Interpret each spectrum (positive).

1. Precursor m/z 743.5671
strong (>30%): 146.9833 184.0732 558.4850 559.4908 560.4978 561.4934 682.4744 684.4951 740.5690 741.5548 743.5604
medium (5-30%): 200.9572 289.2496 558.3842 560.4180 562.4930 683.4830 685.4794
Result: Probably SM 34:0;O3, C39H81N2O7P, as [M+Na]+. A better scan would help confirm this. RT = 500 s.
Fragment ions: 146.9833 = C2H5NaO4P+ | 684.4951 = C36H72NNaO7P+ (loss of C3H9N)

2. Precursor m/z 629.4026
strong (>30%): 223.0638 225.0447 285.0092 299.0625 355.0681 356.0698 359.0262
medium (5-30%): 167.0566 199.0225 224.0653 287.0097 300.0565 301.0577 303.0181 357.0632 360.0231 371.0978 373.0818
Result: Likely siloxane background ion. RT = 488 s

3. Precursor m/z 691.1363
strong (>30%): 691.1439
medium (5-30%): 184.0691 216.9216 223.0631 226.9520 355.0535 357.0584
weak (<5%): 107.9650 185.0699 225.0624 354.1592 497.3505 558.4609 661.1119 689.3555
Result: Likely inorganic or metal-containing ion. A better scan would help confirm this. RT = 548 s

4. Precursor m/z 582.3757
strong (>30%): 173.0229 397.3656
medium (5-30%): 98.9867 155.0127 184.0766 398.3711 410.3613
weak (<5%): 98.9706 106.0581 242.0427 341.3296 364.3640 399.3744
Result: Composition C28H57NO9P+; not identified further. RT = 475 s

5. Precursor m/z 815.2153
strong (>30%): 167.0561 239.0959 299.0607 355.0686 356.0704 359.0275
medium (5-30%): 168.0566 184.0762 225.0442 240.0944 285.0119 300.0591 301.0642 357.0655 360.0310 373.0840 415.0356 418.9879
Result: Likely siloxane background ion. RT = 560 s

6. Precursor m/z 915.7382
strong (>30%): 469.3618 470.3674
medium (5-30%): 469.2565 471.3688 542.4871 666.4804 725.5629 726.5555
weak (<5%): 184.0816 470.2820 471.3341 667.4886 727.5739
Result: Tentative composition C58H100NaO6+. A better scan would help confirm this. RT = 532 s

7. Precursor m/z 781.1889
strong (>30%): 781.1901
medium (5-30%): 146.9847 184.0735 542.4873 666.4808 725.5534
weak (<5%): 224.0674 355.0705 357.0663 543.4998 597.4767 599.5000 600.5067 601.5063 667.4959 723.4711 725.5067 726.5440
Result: Likely siloxane background ion. A better scan would help confirm this. RT = 538 s

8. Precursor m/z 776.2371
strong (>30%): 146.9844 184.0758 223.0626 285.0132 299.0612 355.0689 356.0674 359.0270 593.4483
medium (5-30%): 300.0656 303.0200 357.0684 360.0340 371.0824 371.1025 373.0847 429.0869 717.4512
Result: Likely siloxane background ion. RT = 537 s

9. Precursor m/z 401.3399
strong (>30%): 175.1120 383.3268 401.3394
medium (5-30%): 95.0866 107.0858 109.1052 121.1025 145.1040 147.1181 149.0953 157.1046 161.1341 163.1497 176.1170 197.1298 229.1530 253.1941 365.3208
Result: Composition C27H45O2+; not identified further. A better scan would help confirm this. RT = 481 s

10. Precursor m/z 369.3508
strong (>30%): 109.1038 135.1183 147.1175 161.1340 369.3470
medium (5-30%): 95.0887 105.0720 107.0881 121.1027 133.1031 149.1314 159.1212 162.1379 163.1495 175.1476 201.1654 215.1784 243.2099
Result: Tentatively 5beta-cholestane-3alpha,7alpha-diol, CC(C)CCCC(C)C1CCC2C3C(O)CC4CC(O)CCC4(C)C3CCC12C or a related isomer (C27H48O2, [M+H-2H2O]+). Class: Steroids and steroid derivatives. RT = 550 s.
Structure candidates for C27H48O2 [M+H-2H2O]+, most likely first: 5-beta-cholestan-3-beta,6-beta-diol, CC(C)CCCC(C)C1CCC2C3CC(O)C4CC(O)CCC4(C)C3CCC12C: 0.13 | CC(C)CCCC(C)C1CCC2C3CCC4CC(O)CC(O)C4(C)C3CCC12C: 0.06 | 5beta-cholestane-3alpha,7alpha-diol, CC(C)CCCC(C)C1CCC2C3C(O)CC4CC(O)CCC4(C)C3CCC12C: 0.05 | 5alpha-Hydroxycholesterol, CC(C)CCCC(C)C1CCC2C3CCC4(O)CC(O)CCC4(C)C3CCC12C: 0.05 | other: 0.71
Fragment ions: 121.1027 = C9H13+ | 135.1183 = C10H15+ | 147.1175 = C11H15+ | 161.1340 = C12H17+ | 163.1495 = C12H19+ | 175.1476 = C13H19+ | 201.1654 = C15H21+ | 243.2099 = C18H27+

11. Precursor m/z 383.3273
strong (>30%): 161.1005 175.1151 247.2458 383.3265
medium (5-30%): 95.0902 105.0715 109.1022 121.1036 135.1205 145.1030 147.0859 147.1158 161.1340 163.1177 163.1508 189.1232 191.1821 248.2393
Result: Low-mass fragments fit 161.1340 C12H17+, 109.1022 C8H13+, 105.0715 C8H9+. Formula: undetermined. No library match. RT = 544 s

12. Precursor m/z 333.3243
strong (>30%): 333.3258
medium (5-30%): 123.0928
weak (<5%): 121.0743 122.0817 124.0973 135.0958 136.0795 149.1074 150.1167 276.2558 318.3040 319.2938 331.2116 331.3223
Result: Likely formula C22H40N2 ([M+H]+, ion C22H41N2+). A better scan would help confirm this. RT = 533 s.
Fragment ions: 123.0928 = C7H11N2+ | 149.1074 = C9H13N2+ | 150.1167 = C9H14N2+• | 318.3040 = C21H38N2+•

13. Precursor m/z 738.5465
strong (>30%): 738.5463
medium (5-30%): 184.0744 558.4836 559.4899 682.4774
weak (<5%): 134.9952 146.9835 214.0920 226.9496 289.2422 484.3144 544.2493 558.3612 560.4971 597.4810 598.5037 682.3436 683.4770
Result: Tentatively the lipid PC O-34:5 (C42H76NO7P, [M+H]+). A better scan would help confirm this. RT = 507 s.
Fragment ions: 184.0744 = C5H15NO4P+ | 558.3612 = C29H53NO7P+ | 738.5463 = C42H77NO7P+ precursor

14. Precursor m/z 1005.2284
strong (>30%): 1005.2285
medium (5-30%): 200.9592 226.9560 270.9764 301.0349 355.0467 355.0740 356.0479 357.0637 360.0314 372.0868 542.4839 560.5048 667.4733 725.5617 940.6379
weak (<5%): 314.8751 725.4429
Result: Likely siloxane background ion. A better scan would help confirm this. RT = 566 s

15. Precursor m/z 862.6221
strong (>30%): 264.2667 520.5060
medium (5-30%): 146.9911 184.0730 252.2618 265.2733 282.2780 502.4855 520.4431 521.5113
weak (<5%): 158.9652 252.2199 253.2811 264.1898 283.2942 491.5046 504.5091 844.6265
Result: Composition C46H88NO13+; not identified further. A better scan would help confirm this. RT = 502 s

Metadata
Source given for the study: animalia
Instrument: maXis
Preparation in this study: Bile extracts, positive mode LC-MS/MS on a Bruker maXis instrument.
Method: positive mode LC-MS/MS, maXis
Material: bile
Data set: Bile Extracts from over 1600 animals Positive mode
